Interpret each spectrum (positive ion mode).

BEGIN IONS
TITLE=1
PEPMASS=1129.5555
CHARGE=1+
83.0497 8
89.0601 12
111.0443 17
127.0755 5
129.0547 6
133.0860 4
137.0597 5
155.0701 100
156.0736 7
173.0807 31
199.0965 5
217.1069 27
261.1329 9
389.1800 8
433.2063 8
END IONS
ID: C52H89O26+; most likely C26H44O13 as [2M+H]+. No structure assigned. Class: Carboxylic acids and derivatives. This ion alone may not settle the call. Estimated probability 0.78. Eluted at 332 s.
Peak assignments: 83.0497 = C5H7O+ | 89.0601 = C4H9O2+ | 111.0443 = C6H7O2+ | 127.0755 = C7H11O2+ | 129.0547 = C6H9O3+ | 137.0597 = C8H9O2+ | 173.0807 = C8H13O4+ | 199.0965 = C10H15O4+ | 217.1069 = C10H17O5+ | 261.1329 = C12H21O6+ | 389.1800 = C18H29O9+ | 433.2063 = C20H33O10+

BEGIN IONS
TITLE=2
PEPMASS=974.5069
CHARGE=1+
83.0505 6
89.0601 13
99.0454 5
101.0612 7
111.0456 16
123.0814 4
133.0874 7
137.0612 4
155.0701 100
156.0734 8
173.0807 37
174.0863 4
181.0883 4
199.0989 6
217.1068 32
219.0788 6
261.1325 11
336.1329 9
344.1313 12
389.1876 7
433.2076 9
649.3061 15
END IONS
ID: Best ion formula, uncertain: C44H80NO22+. This scan alone may not settle the call. Estimated probability 0.66. Eluted at 321 s.
Peak assignments: 83.0505 = C5H7O+ | 89.0601 = C4H9O2+ | 99.0454 = C5H7O2+ | 101.0612 = C5H9O2+ | 111.0456 = C6H7O2+ | 123.0814 = C8H11O+ | 137.0612 = C8H9O2+ | 173.0807 = C8H13O4+ | 217.1068 = C10H17O5+ | 219.0788 = C16H11O+ | 261.1325 = C12H21O6+ | 336.1329 = C13H22NO9+ | 389.1876 = C29H25O+ | 433.2076 = C20H33O10+ | 649.3061 = C30H49O15+

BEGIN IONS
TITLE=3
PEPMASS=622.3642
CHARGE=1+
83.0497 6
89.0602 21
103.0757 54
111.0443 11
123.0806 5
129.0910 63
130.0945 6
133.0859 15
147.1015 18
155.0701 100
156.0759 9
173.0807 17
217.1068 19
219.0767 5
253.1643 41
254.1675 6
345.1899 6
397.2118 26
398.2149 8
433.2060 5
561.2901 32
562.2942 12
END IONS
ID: Best ion formula, uncertain: C26H56NO15+. The call may need more than this one scan. Estimated probability 0.53. Eluted at 373 s.
Peak assignments: 83.0497 = C5H7O+ | 89.0602 = C4H9O2+ | 103.0757 = C5H11O2+ | 111.0443 = C6H7O2+ | 123.0806 = C8H11O+ | 129.0910 = C7H13O2+ | 147.1015 = C7H15O3+ | 173.0807 = C8H13O4+ | 217.1068 = C10H17O5+ | 253.1643 = C11H25O6+

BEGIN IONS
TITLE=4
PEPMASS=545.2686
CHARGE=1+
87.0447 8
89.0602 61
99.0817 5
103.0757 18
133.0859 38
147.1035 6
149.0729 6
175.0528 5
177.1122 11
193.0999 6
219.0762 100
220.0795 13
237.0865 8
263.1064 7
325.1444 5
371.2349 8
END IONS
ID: Low-mass fragments fit 89.0602 C4H9O2+, 87.0447 C4H7O2+. Possible markers: 89.0602 (polyethylene glycol unit). Eluted at 219 s.

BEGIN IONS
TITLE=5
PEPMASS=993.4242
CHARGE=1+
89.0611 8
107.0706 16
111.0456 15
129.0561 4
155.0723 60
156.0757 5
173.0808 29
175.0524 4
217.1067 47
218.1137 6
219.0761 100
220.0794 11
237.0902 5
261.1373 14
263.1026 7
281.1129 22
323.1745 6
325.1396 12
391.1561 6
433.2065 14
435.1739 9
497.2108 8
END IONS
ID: Low-mass fragments fit 111.0456 C6H7O2+, 107.0706 C4H11O3+, 89.0611 C4H9O2+. Eluted at 320 s.

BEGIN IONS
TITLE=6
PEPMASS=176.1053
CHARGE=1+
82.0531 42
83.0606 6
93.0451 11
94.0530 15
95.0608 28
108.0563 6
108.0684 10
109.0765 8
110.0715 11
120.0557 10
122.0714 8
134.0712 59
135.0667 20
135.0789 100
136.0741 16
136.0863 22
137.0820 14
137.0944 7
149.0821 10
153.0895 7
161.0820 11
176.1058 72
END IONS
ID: Best ion formula, uncertain: C11H14NO+. This scan alone may not settle the call. Eluted at 538 s.

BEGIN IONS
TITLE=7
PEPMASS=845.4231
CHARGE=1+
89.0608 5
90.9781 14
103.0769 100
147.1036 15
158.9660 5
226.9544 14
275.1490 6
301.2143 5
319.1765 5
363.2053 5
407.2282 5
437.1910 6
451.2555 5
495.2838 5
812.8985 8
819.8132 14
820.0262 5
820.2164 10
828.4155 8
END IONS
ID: Low-mass fragments fit 103.0769 C5H11O2+, 89.0608 C4H9O2+. Eluted at 648 s.

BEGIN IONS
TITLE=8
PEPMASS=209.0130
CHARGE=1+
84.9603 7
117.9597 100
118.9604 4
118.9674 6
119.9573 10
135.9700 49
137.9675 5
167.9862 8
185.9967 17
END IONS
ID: Likely inorganic or metal-containing ion. Estimated probability 0.80. Eluted at 662 s.

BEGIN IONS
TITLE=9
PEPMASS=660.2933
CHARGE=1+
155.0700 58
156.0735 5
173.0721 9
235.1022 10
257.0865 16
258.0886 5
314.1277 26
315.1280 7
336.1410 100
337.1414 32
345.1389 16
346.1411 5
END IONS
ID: Unassigned. Eluted at 297 s.

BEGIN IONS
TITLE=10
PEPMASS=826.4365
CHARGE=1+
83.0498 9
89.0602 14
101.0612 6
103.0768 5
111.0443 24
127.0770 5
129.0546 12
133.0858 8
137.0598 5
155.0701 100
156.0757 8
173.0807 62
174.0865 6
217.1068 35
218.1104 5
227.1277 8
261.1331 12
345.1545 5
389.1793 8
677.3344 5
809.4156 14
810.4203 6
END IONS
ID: Precursor loses NH3 to 809.4156. Low-mass fragments fit 101.0612 C5H9O2+, 89.0602 C4H9O2+. Eluted at 320 s.

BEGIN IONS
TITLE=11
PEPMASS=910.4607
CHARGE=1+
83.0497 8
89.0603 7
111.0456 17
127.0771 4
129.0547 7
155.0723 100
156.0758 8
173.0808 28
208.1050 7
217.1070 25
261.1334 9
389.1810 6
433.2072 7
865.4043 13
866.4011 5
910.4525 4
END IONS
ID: Precursor loses C2H7N to 865.4043. Low-mass fragments fit 111.0456 C6H7O2+, 89.0603 C4H9O2+. Eluted at 344 s.

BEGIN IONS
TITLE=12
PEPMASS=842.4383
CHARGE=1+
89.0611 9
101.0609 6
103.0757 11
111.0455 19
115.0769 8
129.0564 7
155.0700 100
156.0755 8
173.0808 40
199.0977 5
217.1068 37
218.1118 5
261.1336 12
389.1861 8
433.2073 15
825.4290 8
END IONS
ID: Low-mass fragments fit 115.0769 C6H11O2+, 111.0455 C6H7O2+, 89.0611 C4H9O2+. Eluted at 321 s.

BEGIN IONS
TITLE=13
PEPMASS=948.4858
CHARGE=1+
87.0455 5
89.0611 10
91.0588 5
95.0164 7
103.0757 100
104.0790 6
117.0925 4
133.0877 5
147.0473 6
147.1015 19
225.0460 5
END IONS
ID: Low-mass fragments fit 89.0611 C4H9O2+, 87.0455 C4H7O2+. Eluted at 644 s.

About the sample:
Organism: Homo sapiens
MS platform: Q Exactive
Preparation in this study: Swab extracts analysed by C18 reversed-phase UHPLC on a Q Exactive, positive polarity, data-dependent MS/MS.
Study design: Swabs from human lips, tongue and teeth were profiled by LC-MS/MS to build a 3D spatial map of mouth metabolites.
Method: C18 RP-UHPLC, Q Exactive, positive mode
Material: mouth swab
Dataset: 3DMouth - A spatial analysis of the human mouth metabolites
